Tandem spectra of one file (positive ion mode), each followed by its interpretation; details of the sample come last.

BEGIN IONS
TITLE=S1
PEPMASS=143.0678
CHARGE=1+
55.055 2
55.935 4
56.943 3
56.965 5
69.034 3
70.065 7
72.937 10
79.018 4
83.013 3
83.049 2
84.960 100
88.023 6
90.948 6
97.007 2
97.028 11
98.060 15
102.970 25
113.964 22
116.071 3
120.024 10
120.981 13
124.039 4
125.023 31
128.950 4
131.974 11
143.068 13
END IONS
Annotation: Low-mass fragments fit 98.060 C5H8NO+, 97.028 C5H5O2+, 70.065 C4H8N+. Eluted at 25 s.

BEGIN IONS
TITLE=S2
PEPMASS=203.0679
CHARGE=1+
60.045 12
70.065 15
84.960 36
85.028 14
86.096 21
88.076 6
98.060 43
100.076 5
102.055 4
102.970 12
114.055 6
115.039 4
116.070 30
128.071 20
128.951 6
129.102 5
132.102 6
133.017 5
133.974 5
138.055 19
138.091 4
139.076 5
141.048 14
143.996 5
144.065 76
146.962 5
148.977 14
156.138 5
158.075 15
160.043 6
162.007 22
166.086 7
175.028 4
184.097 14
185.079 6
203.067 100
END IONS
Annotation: Low-mass fragments fit 144.065 C6H10NO3+, 128.071 C6H10NO2+, 116.070 C5H10NO2+, 115.039 C5H7O3+, 114.055 C5H8NO2+, 102.055 C4H8NO2+, 100.076 C5H10NO+, 98.060 C5H8NO+, 88.076 C4H10NO+, 86.096 C5H12N+, 85.028 C4H5O2+, 70.065 C4H8N+, 60.045 C2H6NO+. Commonly read as 86.096 (leucine or isoleucine immonium), 70.065 (proline immonium), though other structures fit. Eluted at 31 s.

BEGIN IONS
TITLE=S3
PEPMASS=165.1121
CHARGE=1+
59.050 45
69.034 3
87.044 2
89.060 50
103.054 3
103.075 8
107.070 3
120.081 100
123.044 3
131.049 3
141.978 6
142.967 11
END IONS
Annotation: Low-mass fragments fit 120.081 C8H10N+, 103.075 C5H11O2+, 89.060 C4H9O2+, 59.050 C3H7O+. Commonly read as 120.081 (phenylalanine immonium), 89.060 (polyethylene glycol unit), though other structures fit. Eluted at 34 s.

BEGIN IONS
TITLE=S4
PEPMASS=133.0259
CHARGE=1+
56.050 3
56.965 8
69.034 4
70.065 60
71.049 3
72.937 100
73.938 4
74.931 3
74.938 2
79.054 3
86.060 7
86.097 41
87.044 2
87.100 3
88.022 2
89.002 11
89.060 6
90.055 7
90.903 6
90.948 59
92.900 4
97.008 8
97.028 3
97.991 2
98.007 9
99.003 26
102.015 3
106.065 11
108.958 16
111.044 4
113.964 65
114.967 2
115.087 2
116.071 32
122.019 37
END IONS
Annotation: Not annotated. Eluted at 36 s.

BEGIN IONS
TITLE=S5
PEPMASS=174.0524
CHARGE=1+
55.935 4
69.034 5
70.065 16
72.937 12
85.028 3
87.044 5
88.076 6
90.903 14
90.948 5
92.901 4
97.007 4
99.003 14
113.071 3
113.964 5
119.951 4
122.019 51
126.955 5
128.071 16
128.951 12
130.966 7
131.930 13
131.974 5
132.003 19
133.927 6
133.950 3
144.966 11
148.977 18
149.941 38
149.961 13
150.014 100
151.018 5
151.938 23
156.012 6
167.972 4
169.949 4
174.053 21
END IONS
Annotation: Ion formula C8H9NNaO2+; adduct and structure open. Another ion of the same compound would help confirm this. Some main peaks are unassigned, so the spectrum may be mixed. Eluted at 40 s.

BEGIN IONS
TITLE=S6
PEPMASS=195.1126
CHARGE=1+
58.066 4 C3H8N+
70.065 41 C4H8N+
89.060 9
98.060 14 C5H8NO+ loss of C5H7NO
101.059 4 C5H9O2+ loss of C5H6N2
107.049 1
113.964 1
115.075 1
125.964 1
126.972 2
128.951 3
133.086 2
135.044 13 C8H7O2+ loss of C2H8N2
136.047 3
136.931 1
138.067 4
146.962 1
149.961 4
152.071 1
154.942 4
167.972 1
172.952 22
172.977 2
176.971 3
177.102 1
190.964 8
195.113 100 C10H15N2O2+ (precursor)
END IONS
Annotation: C10H15N2O2+; most likely C10H14N2O2 as [M+H]+. No structure assigned. Estimated probability 0.86. Eluted at 42 s.
Structure candidates for C10H14N2O2 [M+H]+, most likely first: O=C1C2CCCN2C(=O)C2CCCN12, p=0.48; C=CCC1NC(=O)C2CCCN2C1=O, p=0.03; none of these, p=0.49

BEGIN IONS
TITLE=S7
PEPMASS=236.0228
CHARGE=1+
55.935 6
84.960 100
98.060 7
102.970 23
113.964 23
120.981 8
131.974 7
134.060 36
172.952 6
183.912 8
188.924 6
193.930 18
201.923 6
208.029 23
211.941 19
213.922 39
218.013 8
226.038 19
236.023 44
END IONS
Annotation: Neutral losses: CO to 208.029. Low-mass fragments fit 98.060 C5H8NO+. Eluted at 43 s.

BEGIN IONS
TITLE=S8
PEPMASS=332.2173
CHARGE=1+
70.065 7 C4H8N+
86.096 100 C5H12N+
149.060 3
199.180 53 C11H23N2O+
200.184 3
219.134 2
227.175 13 C12H23N2O2+
308.900 2
END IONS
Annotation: C15H30N3O5+; most likely C15H29N3O5 as [M+H]+. No structure assigned. Likely class: Polypeptides. Estimated probability 0.96. Eluted at 48 s.
Structure candidates for C15H29N3O5 [M+H]+, most likely first: Ile-Ile-Ser, CCC(C)C(N)C(=O)NC(C(=O)NC(CO)C(=O)O)C(C)CC, p=0.09; Ile-Leu-Ser, CCC(C)C(N)C(=O)NC(CC(C)C)C(=O)NC(CO)C(=O)O, p=0.08; Leu-Ile-Ser, CCC(C)C(NC(=O)C(N)CC(C)C)C(=O)NC(CO)C(=O)O, p=0.07; Leu-Leu-Ser, CC(C)CC(N)C(=O)NC(CC(C)C)C(=O)NC(CO)C(=O)O, p=0.05; none of these, p=0.71

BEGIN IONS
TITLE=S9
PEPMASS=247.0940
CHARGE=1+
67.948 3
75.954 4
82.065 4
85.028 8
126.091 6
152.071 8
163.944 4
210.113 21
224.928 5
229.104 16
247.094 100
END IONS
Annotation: Ion formula C9H20KO5+; adduct and structure open. Another ion of the same compound would help confirm this. Eluted at 50 s.

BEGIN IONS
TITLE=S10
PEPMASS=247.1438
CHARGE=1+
60.081 48 C3H10N+ protonated trimethylamine
83.077 3
85.029 4
103.848 3
109.102 4
124.087 6
127.905 3
146.060 46 C9H8NO+
186.004 4
188.071 100 C11H10NO2+ loss of C3H9N
189.074 6
224.928 5
END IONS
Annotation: [M]+ of C14H19N2O2, probably Hypaphorine, C[N+](C)(C)C(Cc1c[nH]c2ccccc12)C(=O)O. Likely class: Carboxylic acids and derivatives. Estimated probability 0.89. Eluted at 73 s.
Structure candidates for C14H19N2O2 [M]+, most likely first: Hypaphorine, C[N+](C)(C)C(Cc1c[nH]c2ccccc12)C(=O)O, p=0.89; none of these, p=0.11

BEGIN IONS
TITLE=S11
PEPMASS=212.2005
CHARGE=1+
66.046 4
70.065 7 C4H8N+
74.955 4
83.022 7
88.076 19 C4H10NO+
105.034 6
112.076 19 C6H10NO+
113.964 4
149.060 5
188.925 7
195.063 6
212.201 100 C13H26NO+ (precursor)
END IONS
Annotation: Best ion formula, uncertain: C13H26NO+. Estimated probability 0.81. Eluted at 73 s.
Structure candidates for C13H25NO [M+H]+, most likely first: 4-non-1-en-2-ylmorpholine, C=C(CCCCCCC)N1CCOCC1, p=0.12; none of these, p=0.88

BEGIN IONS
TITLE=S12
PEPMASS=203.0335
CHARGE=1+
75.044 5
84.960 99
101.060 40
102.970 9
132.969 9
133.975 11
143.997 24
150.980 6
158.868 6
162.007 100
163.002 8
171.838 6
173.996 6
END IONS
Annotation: Reads as calcium adduct ion (CaC5H11N2O4+). Estimated probability 0.66. Eluted at 82 s.

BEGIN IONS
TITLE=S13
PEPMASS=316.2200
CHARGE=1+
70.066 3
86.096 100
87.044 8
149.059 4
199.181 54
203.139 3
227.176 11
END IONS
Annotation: Low-mass fragments fit 87.044 C4H7O2+, 86.096 C5H12N+. Commonly read as 86.096 (leucine or isoleucine immonium), though other structures fit. Eluted at 89 s.

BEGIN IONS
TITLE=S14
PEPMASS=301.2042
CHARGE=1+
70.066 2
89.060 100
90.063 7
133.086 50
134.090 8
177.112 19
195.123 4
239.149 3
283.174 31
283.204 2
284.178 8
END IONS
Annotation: Low-mass fragments fit 89.060 C4H9O2+. Commonly read as 89.060 (polyethylene glycol unit), though other structures fit. Eluted at 91 s.

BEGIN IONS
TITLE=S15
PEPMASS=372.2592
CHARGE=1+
70.065 100
70.942 6
89.060 100 C4H9O2+
113.150 7
133.086 76 C6H13O3+
177.112 27 C8H17O4+
299.916 8
327.200 56 C14H31O8+ loss of C2H7N
END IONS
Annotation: Best ion formula, uncertain: C16H38NO8+. Likely class: Organooxygen compounds. Estimated probability 0.87. Eluted at 131 s.

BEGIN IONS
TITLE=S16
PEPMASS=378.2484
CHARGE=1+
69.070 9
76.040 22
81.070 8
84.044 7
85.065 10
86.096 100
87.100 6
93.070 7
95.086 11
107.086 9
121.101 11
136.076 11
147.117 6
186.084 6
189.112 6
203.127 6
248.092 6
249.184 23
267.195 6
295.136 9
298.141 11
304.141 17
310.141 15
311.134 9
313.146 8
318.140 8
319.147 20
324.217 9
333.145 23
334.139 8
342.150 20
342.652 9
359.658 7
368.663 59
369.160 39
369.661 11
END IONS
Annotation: Low-mass fragments fit 147.117 C11H15+, 136.076 C8H10NO+, 121.101 C9H13+, 107.086 C8H11+, 95.086 C7H11+, 93.070 C7H9+, 86.096 C5H12N+, 85.065 C5H9O+, 84.044 C4H6NO+, 81.070 C6H9+, 76.040 C2H6NO2+, 69.070 C5H9+. Commonly read as 86.096 (leucine or isoleucine immonium), though other structures fit. Eluted at 167 s.

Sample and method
Organism or sample type: Homo sapiens
Mass spectrometer: Q Exactive
This injection: time: 16:00 h; extract: 80% methanol; material: saliva
Title: SEED - Saliva Dataset
Repository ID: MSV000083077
